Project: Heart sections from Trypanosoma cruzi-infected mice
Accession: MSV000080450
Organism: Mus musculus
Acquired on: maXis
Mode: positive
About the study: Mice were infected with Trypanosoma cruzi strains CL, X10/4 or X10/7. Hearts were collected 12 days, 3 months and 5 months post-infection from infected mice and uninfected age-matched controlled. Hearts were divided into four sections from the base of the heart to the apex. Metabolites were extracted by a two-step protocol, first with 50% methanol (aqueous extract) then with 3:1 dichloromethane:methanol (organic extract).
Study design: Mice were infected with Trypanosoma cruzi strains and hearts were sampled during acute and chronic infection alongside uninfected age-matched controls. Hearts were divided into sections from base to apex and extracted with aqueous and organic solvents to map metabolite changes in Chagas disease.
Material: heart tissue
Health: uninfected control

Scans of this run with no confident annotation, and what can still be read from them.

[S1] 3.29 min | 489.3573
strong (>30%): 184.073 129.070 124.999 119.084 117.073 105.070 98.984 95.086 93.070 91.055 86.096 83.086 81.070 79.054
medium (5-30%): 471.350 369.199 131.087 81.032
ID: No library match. No confident formula. Small ions: 129.070 C10H9+, 105.070 C8H9+, 95.086 C7H11+, 93.070 C7H9+, 86.096 C5H12N+, 83.086 C6H11+, 81.070 C6H9+, 79.054 C6H7+.

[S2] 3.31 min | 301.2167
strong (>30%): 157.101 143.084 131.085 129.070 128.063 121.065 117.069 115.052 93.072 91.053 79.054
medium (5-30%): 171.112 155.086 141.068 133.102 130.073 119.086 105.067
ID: Composition C20H29O2+; not identified further. This scan alone may not settle the call.

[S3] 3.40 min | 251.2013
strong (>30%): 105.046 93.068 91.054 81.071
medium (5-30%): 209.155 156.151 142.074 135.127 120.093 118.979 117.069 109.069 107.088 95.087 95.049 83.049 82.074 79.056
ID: Best ion formula, uncertain: C16H27O2+.

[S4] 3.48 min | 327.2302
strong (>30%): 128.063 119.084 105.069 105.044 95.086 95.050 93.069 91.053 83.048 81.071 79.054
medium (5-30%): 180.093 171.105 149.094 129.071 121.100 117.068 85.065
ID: Best ion formula, uncertain: C20H32NaO2+.
Peak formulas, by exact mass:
  149.094 = C8H14NaO+
  129.071 = C10H9+
  128.063 = C10H8+•
  119.084 = C9H11+
  105.069 = C8H9+
  95.086 = C7H11+
  95.050 = C6H7O+
  93.069 = C7H9+
  91.053 = C7H7+
  85.065 = C5H9O+
  83.048 = C5H7O+
  79.054 = C6H7+

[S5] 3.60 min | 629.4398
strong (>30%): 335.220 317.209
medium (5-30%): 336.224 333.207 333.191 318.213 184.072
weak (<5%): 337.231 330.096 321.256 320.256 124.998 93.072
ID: Ion C36H62NaO7+, likely [M+Na]+ of C36H62O7; structure open.
Peak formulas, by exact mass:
  333.207 = C20H29O4+
  333.191 = C16H29O7+

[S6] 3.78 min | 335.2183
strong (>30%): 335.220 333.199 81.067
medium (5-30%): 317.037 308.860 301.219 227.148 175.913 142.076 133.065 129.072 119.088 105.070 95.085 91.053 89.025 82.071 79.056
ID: Best ion formula, uncertain: C18H32NaO4+. This scan alone may not settle the call. Much of the strong signal is not assigned to this ion.

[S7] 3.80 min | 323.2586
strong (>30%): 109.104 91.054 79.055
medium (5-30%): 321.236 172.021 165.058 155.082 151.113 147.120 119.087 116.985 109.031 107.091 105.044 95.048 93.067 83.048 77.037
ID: Composition C20H35O3+; not identified further. Much of the strong signal is not assigned to this ion.

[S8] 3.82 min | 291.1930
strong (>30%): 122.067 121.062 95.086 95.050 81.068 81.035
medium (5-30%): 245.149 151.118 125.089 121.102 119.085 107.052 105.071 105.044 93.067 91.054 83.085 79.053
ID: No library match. No confident formula. Small ions: 119.085 C9H11+, 95.086 C7H11+, 95.050 C6H7O+, 91.054 C7H7+, 83.085 C6H11+. Possible markers: 91.054 (benzyl or tropylium).

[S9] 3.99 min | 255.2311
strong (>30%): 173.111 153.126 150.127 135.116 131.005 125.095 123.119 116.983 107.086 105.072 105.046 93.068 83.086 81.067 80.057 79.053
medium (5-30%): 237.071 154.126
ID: Best ion formula, uncertain: C16H31O2+. Much of the strong signal is not assigned to this ion.

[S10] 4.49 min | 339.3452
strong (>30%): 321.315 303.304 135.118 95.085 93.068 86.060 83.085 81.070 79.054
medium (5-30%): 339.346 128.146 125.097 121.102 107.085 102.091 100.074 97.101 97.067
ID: Tentatively the lipid FA 22:1 amide (C22H43NO, [M+H]+). What was isolated is the M+1 isotope of that ion.

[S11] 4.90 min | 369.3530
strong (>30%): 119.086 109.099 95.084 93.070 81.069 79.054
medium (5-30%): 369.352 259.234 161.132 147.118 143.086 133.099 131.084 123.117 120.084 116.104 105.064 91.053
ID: Best ion formula, uncertain: C27H45+.

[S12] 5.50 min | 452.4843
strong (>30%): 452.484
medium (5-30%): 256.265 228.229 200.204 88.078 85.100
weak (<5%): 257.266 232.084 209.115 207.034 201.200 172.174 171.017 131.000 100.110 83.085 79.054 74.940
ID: Best ion formula, uncertain: C30H62NO+.

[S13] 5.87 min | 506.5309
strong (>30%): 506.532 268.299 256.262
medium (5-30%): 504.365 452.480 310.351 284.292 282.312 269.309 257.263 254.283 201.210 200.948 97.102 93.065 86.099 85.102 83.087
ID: Best ion formula, uncertain: C34H68NO+.
